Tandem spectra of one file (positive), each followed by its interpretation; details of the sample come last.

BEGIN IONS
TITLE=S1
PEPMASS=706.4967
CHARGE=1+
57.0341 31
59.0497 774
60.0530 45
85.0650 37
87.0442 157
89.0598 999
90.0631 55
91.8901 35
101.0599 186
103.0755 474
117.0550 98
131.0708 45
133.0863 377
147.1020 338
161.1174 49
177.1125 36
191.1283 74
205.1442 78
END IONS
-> Best ion formula, uncertain: C33H72NO14+. Estimated probability 0.53. It comes off at 3.7 min.
Annotated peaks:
- 205.1442 C10H21O4+
- 191.1283 C9H19O4+
- 161.1174 C8H17O3+
- 147.1020 C7H15O3+
- 133.0863 C6H13O3+
- 131.0708 C6H11O3+
- 117.0550 C5H9O3+
- 103.0755 C5H11O2+
- 101.0599 C5H9O2+
- 89.0598 C4H9O2+
- 87.0442 C4H7O2+
- 59.0497 C3H7O+
Ranked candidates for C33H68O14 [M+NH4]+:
- CCCCCCOCCOCCOCCOCCOCCOCCOCCOCCOCCOCCOCCOCCOCCOC (in silico) 0.12
- none of these 0.88

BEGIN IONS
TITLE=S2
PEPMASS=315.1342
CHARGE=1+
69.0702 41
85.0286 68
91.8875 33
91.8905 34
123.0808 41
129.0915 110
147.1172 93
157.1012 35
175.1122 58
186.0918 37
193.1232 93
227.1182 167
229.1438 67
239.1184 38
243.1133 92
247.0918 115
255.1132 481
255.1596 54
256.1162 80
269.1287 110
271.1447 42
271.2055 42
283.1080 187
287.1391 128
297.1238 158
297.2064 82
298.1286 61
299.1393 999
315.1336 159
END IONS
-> Composition C17H19N2O4+; not identified further. Estimated probability 1.00. It comes off at 3.7 min.
Annotated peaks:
- 315.1336 C17H19N2O4+ (precursor)
- 297.1238 C17H17N2O3+ (loss of H2O)
- 287.1391 C16H19N2O3+ (loss of CO)
- 283.1080 C16H15N2O3+ (loss of CH4O)
- 271.1447 C16H19N2O2+ (loss of CO2)
- 269.1287 C16H17N2O2+ (loss of CH2O2)
- 255.1132 C15H15N2O2+ (loss of C2H4O2)
- 243.1133 C14H15N2O2+ (loss of C3H4O2)
- 227.1182 C14H15N2O+ (loss of C3H4O3)
- 175.1122 C12H15O+ (loss of C5H4N2O3)
- 147.1172 C11H15+ (loss of C6H4N2O4)
- 129.0915 C7H13O2+ (loss of C10H6N2O2)
- 123.0808 C8H11O+ (loss of C9H8N2O3)
- 85.0286 C4H5O2+
- 69.0702 C5H9+

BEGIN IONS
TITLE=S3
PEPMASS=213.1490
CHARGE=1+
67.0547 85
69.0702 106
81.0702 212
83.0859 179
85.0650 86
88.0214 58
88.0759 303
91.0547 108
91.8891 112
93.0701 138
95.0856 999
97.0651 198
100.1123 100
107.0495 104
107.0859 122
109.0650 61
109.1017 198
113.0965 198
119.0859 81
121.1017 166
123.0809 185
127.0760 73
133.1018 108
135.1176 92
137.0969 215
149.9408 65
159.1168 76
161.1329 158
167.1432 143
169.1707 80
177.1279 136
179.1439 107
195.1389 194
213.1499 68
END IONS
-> C12H21O3+; most likely C12H20O3 as [M+H]+. No structure assigned. Estimated probability 0.85. It comes off at 3.7 min.
Annotated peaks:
- 213.1499 C12H21O3+ (precursor)
- 195.1389 C12H19O2+ (loss of H2O)
- 177.1279 C12H17O+ (loss of 2 H2O)
- 167.1432 C11H19O+ (loss of CH2O2)
- 159.1168 C12H15+ (loss of 3 H2O)
- 137.0969 C9H13O+ (loss of C3H8O2)
- 135.1176 C10H15+ (loss of C2H6O3)
- 133.1018 C10H13+ (loss of C2H8O3)
- 127.0760 C7H11O2+ (loss of C5H10O)
- 123.0809 C8H11O+ (loss of C4H10O2)
- 121.1017 C9H13+ (loss of C3H8O3)
- 119.0859 C9H11+ (loss of C3H10O3)
- 113.0965 C7H13O+ (loss of C5H8O2)
- 109.1017 C8H13+ (loss of C4H8O3)
- 109.0650 C7H9O+ (loss of C5H12O2)
- 107.0859 C8H11+ (loss of C4H10O3)
- 107.0495 C7H7O+ (loss of C5H14O2)
- 97.0651 C6H9O+ (loss of C6H12O2)
- 95.0856 C7H11+ (loss of C5H10O3)
- 93.0701 C7H9+ (loss of C5H12O3)
- 91.0547 C7H7+ (loss of C5H14O3)
- 85.0650 C5H9O+ (loss of C7H12O2)
- 83.0859 C6H11+ (loss of C6H10O3)
- 81.0702 C6H9+ (loss of C6H12O3)
- 69.0702 C5H9+ (loss of C7H12O3)
- 67.0547 C5H7+ (loss of C7H14O3)

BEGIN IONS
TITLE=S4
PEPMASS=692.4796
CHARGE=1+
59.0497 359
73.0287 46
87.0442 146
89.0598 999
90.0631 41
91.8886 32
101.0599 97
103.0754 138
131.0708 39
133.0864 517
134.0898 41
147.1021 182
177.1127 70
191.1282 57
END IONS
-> Best ion formula, uncertain: C32H70NO14+. Estimated probability 0.67. It comes off at 3.6 min.
Annotated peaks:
- 191.1282 C9H19O4+
- 177.1127 C8H17O4+
- 147.1021 C7H15O3+
- 133.0864 C6H13O3+
- 103.0754 C5H11O2+
- 101.0599 C5H9O2+
- 89.0598 C4H9O2+
- 87.0442 C4H7O2+
- 73.0287 C3H5O2+
- 59.0497 C3H7O+
Ranked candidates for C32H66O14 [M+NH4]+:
- CC(CO)OCC(C)OCC(C)OCC(C)OCC(C)OCC(C)OCCOCCOCCOCCOCCOCCOCCO (in silico) 0.10
- none of these 0.90

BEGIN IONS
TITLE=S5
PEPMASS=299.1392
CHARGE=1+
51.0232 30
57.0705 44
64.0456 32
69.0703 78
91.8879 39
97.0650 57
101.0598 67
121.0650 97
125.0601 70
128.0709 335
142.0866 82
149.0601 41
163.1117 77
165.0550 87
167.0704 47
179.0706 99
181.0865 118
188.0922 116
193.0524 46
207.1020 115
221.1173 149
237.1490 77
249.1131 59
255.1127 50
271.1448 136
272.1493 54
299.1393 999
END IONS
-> Best ion formula, uncertain: C17H19N2O3+. Estimated probability 0.55. It comes off at 3.7 min.
Annotated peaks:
- 299.1393 C17H19N2O3+ (precursor)
- 271.1448 C16H19N2O2+ (loss of CO)
- 255.1127 C15H15N2O2+ (loss of C2H4O)
- 221.1173 C13H17O3+ (loss of C4H2N2)
- 207.1020 C12H15O3+ (loss of C5H4N2)
- 193.0524 C13H7NO+•
- 181.0865 C10H13O3+ (loss of C7H6N2)
- 179.0706 C10H11O3+ (loss of C7H8N2)
- 167.0704 C9H11O3+ (loss of C8H8N2)
- 165.0550 C9H9O3+ (loss of C8H10N2)
- 163.1117 C11H15O+ (loss of C6H4N2O2)
- 149.0601 C9H9O2+ (loss of C8H10N2O)
- 142.0866 C7H12NO2+ (loss of C10H7NO)
- 128.0709 C6H10NO2+ (loss of C11H9NO)
- 125.0601 C7H9O2+ (loss of C10H10N2O)
- 121.0650 C8H9O+ (loss of C9H10N2O2)
- 101.0598 C5H9O2+ (loss of C12H10N2O)
- 97.0650 C6H9O+
- 69.0703 C5H9+
- 57.0705 C4H9+
- 51.0232 C4H3+

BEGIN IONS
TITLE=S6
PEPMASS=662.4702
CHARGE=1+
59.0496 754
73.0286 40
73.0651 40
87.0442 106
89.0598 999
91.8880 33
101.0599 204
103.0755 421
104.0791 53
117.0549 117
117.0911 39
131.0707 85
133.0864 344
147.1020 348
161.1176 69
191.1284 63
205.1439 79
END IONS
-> Best ion formula, uncertain: C31H68NO13+. Estimated probability 0.81. It comes off at 3.7 min.
Annotated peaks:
- 205.1439 C10H21O4+
- 191.1284 C9H19O4+
- 161.1176 C8H17O3+
- 147.1020 C7H15O3+
- 133.0864 C6H13O3+
- 131.0707 C6H11O3+
- 117.0549 C5H9O3+
- 103.0755 C5H11O2+
- 101.0599 C5H9O2+
- 89.0598 C4H9O2+
- 87.0442 C4H7O2+
- 73.0286 C3H5O2+
- 59.0496 C3H7O+
Ranked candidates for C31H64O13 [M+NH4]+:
- CCCCCCOCCOCCOCCOCCOCCOCCOCCOCCOCCOCCOCCOCCOC 0.49
- none of these 0.51

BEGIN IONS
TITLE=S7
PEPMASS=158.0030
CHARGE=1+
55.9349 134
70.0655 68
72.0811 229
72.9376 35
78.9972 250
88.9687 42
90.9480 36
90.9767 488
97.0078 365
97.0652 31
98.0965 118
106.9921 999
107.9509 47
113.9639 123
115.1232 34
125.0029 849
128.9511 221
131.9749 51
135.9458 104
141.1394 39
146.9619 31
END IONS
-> Formula: undetermined. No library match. It comes off at 3.6 min.

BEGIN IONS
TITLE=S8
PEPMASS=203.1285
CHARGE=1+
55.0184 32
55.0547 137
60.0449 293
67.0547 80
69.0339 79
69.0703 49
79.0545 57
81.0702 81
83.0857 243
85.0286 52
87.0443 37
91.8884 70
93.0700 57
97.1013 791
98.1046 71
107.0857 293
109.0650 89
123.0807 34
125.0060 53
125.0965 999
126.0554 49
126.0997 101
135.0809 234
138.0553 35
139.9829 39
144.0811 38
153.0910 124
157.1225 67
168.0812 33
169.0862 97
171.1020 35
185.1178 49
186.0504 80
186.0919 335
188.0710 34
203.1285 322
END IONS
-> Tentatively Sebacic acid, O=C(O)CCCCCCCCC(=O)O or a related isomer (C10H18O4, [M+H]+). Estimated probability 0.68. It comes off at 3.7 min.
Annotated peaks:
- 203.1285 C10H19O4+ (precursor)
- 185.1178 C10H17O3+ (loss of H2O)
- 169.0862 C9H13O3+ (loss of CH6O)
- 157.1225 C9H17O2+ (loss of CH2O2)
- 153.0910 C9H13O2+ (loss of CH6O2)
- 135.0809 C9H11O+ (loss of CH8O3)
- 125.0965 C8H13O+ (loss of C2H6O3)
- 109.0650 C7H9O+ (loss of C3H10O3)
- 107.0857 C8H11+ (loss of C2H8O4)
- 97.1013 C7H13+ (loss of C3H6O4)
- 93.0700 C7H9+ (loss of C3H10O4)
- 85.0286 C4H5O2+ (loss of C6H14O2)
- 83.0857 C6H11+ (loss of C4H8O4)
- 81.0702 C6H9+ (loss of C4H10O4)
- 79.0545 C6H7+ (loss of C4H12O4)
- 69.0703 C5H9+ (loss of C5H10O4)
- 69.0339 C4H5O+ (loss of C6H14O3)
- 67.0547 C5H7+ (loss of C5H12O4)
- 55.0547 C4H7+ (loss of C6H12O4)
Ranked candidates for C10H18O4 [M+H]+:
- COC(=O)CCCCCCCC(=O)O 0.30
- Sebacic acid, O=C(O)CCCCCCCCC(=O)O 0.15
- none of these 0.55

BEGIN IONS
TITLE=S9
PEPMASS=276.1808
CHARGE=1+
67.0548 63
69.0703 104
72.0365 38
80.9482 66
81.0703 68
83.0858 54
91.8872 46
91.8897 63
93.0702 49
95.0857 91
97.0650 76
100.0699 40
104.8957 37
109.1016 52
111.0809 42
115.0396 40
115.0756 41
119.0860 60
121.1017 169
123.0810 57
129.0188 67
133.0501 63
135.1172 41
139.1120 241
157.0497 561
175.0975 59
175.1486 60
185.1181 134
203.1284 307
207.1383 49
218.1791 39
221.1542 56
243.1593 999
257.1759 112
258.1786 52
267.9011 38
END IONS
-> Best ion formula, uncertain: C13H26NO5+. It comes off at 3.6 min.

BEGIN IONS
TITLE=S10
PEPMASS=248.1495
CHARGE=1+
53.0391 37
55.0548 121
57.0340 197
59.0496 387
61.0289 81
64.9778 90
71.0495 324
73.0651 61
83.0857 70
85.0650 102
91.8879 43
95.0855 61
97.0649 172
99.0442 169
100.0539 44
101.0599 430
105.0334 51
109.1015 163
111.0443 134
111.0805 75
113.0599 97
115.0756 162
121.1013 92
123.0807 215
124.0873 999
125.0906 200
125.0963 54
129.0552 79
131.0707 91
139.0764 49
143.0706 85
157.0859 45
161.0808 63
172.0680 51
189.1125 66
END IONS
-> Best ion formula, uncertain: C11H22NO5+. A better scan would help confirm this. Estimated probability 0.73. It comes off at 3.6 min.
Annotated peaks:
- 189.1125 C9H17O4+ (loss of C2H5NO)
- 161.0808 C7H13O4+ (loss of C4H9NO)
- 157.0859 C8H13O3+ (loss of C3H9NO2)
- 143.0706 C7H11O3+ (loss of C4H11NO2)
- 139.0764 C8H11O2+ (loss of C3H11NO3)
- 131.0707 C6H11O3+ (loss of C5H11NO2)
- 129.0552 C6H9O3+ (loss of C5H13NO2)
- 125.0963 C8H13O+ (loss of C3H9NO4)
- 123.0807 C8H11O+ (loss of C3H11NO4)
- 121.1013 C9H13+ (loss of C2H9NO5)
- 115.0756 C6H11O2+ (loss of C5H11NO3)
- 113.0599 C6H9O2+ (loss of C5H13NO3)
- 111.0805 C7H11O+ (loss of C4H11NO4)
- 111.0443 C6H7O2+ (loss of C5H15NO3)
- 109.1015 C8H13+ (loss of C3H9NO5)
- 105.0334 C7H5O+ (loss of C4H17NO4)
- 101.0599 C5H9O2+ (loss of C6H13NO3)
- 99.0442 C5H7O2+ (loss of C6H15NO3)
- 97.0649 C6H9O+ (loss of C5H13NO4)
- 95.0855 C7H11+ (loss of C4H11NO5)
- 85.0650 C5H9O+ (loss of C6H13NO4)
- 83.0857 C6H11+ (loss of C5H11NO5)
- 73.0651 C4H9O+ (loss of C7H13NO4)
- 71.0495 C4H7O+ (loss of C7H15NO4)
- 61.0289 C2H5O2+ (loss of C9H17NO3)
- 59.0496 C3H7O+ (loss of C8H15NO4)
- 57.0340 C3H5O+ (loss of C8H17NO4)
- 55.0548 C4H7+ (loss of C7H15NO5)

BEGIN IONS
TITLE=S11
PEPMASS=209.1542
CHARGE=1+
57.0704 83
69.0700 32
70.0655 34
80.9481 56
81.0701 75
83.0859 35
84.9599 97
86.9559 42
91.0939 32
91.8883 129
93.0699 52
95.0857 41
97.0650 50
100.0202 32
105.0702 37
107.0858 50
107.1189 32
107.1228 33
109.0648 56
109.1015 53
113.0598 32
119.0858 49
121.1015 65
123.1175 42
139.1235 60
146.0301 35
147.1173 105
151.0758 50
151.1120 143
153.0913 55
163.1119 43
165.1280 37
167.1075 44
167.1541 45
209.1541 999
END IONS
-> Precursor loses C3H6 to 167.1075, C2H6O to 163.1119, C4H8 to 153.0913. By mass alone: 167.1075 C10H15O2+, 165.1280 C11H17O+, 163.1119 C11H15O+, 153.0913 C9H13O2+, 151.1120 C10H15O+, 151.0758 C9H11O2+, 147.1173 C11H15+, 139.1235 C8H15N2+, 123.1175 C9H15+, 121.1015 C9H13+, 119.0858 C9H11+, 113.0598 C6H9O2+, 109.1015 C8H13+, 109.0648 C7H9O+, 107.0858 C8H11+, 105.0702 C8H9+, 97.0650 C6H9O+, 95.0857 C7H11+, 93.0699 C7H9+, 83.0859 C6H11+, 81.0701 C6H9+, 69.0700 C5H9+, 57.0704 C4H9+. Formula: undetermined. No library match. It comes off at 3.7 min.

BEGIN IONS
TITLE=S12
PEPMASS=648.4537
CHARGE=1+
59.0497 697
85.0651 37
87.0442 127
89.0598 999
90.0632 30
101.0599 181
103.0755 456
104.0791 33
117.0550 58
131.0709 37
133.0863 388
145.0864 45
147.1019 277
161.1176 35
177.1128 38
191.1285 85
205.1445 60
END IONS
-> C30H66NO13+; most likely C30H62O13 as [M+NH4]+. No structure assigned. Estimated probability 0.86. It comes off at 3.5 min.
Annotated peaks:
- 205.1445 C10H21O4+
- 191.1285 C9H19O4+
- 147.1019 C7H15O3+
- 145.0864 C7H13O3+
- 133.0863 C6H13O3+
- 117.0550 C5H9O3+
- 103.0755 C5H11O2+
- 101.0599 C5H9O2+
- 89.0598 C4H9O2+
- 87.0442 C4H7O2+
- 59.0497 C3H7O+

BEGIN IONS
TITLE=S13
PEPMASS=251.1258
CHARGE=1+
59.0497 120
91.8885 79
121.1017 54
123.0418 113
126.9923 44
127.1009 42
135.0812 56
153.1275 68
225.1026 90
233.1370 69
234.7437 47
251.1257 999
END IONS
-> Best ion formula, uncertain: C12H20NaO4+. Estimated probability 0.71. It comes off at 3.7 min.
Annotated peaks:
- 251.1257 C12H20NaO4+ (precursor)
- 153.1275 C10H17O+ (loss of C2H3NaO3)
- 135.0812 C9H11O+ (loss of C3H9NaO3)
- 123.0418 C5H8NaO2+ (loss of C7H12O2)
- 121.1017 C9H13+ (loss of C3H7NaO4)
- 59.0497 C3H7O+ (loss of C9H13NaO3)

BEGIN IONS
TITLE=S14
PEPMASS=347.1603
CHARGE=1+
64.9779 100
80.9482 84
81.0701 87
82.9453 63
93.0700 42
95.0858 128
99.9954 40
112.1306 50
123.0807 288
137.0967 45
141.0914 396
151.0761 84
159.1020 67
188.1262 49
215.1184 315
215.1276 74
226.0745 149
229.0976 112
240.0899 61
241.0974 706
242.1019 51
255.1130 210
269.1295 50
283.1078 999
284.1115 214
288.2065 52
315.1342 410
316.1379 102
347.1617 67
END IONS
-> C18H23N2O5+; most likely C18H22N2O5 as [M+H]+. No structure assigned. A better scan would help confirm this. Estimated probability 0.71. It comes off at 3.6 min.
Annotated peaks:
- 347.1617 C18H23N2O5+ (precursor)
- 315.1342 C17H19N2O4+ (loss of CH4O)
- 283.1078 C16H15N2O3+ (loss of C2H8O2)
- 269.1295 C16H17N2O2+ (loss of C2H6O3)
- 255.1130 C15H15N2O2+ (loss of C3H8O3)
- 241.0974 C14H13N2O2+ (loss of C4H10O3)
- 229.0976 C13H13N2O2+ (loss of C5H10O3)
- 226.0745 C13H10N2O2+•
- 215.1276 C11H19O4+ (loss of C7H4N2O)
- 215.1184 C13H15N2O+ (loss of C5H8O4)
- 159.1020 C8H15O3+ (loss of C10H8N2O2)
- 151.0761 C9H11O2+ (loss of C9H12N2O3)
- 141.0914 C8H13O2+
- 137.0967 C9H13O+
- 123.0807 C8H11O+
- 95.0858 C7H11+
- 93.0700 C7H9+
- 81.0701 C6H9+

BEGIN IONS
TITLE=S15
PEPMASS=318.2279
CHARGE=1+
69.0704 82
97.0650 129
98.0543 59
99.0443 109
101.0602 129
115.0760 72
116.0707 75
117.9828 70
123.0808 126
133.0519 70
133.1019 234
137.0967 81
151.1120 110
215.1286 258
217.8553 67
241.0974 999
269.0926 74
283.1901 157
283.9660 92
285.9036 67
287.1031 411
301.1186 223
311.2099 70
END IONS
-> Best ion formula, uncertain: C16H32NO5+. Some main peaks are unassigned, so the spectrum may be mixed. It comes off at 3.6 min.

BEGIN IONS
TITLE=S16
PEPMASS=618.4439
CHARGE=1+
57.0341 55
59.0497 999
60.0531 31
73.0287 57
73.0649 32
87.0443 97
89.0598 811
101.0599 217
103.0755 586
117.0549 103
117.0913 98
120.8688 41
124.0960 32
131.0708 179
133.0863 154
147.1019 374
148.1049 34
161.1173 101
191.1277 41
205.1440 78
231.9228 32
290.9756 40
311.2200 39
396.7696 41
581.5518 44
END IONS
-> C29H64NO12+; most likely C29H60O12 as [M+NH4]+. No structure assigned. Likely class: Organooxygen compounds. Estimated probability 0.85. It comes off at 3.7 min.
Annotated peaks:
- 205.1440 C10H21O4+
- 191.1277 C9H19O4+
- 161.1173 C8H17O3+
- 147.1019 C7H15O3+
- 133.0863 C6H13O3+
- 131.0708 C6H11O3+
- 117.0913 C6H13O2+
- 117.0549 C5H9O3+
- 103.0755 C5H11O2+
- 101.0599 C5H9O2+
- 89.0598 C4H9O2+
- 87.0443 C4H7O2+
- 73.0287 C3H5O2+
- 59.0497 C3H7O+
- 57.0341 C3H5O+
Ranked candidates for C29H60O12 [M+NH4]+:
- CCCCCCOCCOCCOCCOCCOCCOCCOCCOCCOCCOCCOCCOC 0.44
- none of these 0.56

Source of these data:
Organism or sample type: Homo sapiens
Acquired on: Q Exactive
Study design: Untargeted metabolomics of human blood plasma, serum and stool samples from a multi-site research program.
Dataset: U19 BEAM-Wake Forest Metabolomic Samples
